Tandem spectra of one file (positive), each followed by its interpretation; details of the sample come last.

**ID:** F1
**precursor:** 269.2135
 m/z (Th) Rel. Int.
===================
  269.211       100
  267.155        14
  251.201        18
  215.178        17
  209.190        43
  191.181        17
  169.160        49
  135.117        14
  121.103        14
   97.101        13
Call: Best ion formula, uncertain: C16H29O3+. (p = 0.84). Eluted at 326 s.
Peak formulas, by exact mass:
269.211: C16H29O3+ precursor
251.201: C16H27O2+
215.178: C16H23+
209.190: C14H25O+
191.181: C14H23+
169.160: C11H21O+
135.117: C10H15+
97.101: C7H13+

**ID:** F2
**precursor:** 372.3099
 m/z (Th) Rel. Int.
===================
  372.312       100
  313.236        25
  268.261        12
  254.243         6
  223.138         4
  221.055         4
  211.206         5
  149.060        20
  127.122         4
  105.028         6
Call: Best ion formula, uncertain: C21H42NO4+. (p = 0.58). Eluted at 323 s.
Peak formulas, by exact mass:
372.312: C21H42NO4+ precursor
313.236: C18H33O4+
268.261: C17H34NO+
211.206: C14H27O+
149.060: C9H9O2+

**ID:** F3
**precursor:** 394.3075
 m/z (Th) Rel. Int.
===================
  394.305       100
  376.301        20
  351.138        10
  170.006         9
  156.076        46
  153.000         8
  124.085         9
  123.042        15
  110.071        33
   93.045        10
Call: Tentatively C16:0 N-Acyl Histidine, CCCCCCCCCCCCCCCC(=O)NC(Cc1cnc[nH]1)C(=O)O or a related isomer (C22H39N3O3, [M+H]+). Eluted at 323 s.

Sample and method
Source: Homo sapiens
Acquired on: maXis
Study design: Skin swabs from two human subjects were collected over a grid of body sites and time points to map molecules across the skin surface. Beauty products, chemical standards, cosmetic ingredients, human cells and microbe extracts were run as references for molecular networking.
Preparation in this study: Skin swab extracts analysed by LC-MS/MS on a Bruker maXis qTOF; reference samples (standards, microbial cultures) run in the same way.
Run details: material: skin swab
Data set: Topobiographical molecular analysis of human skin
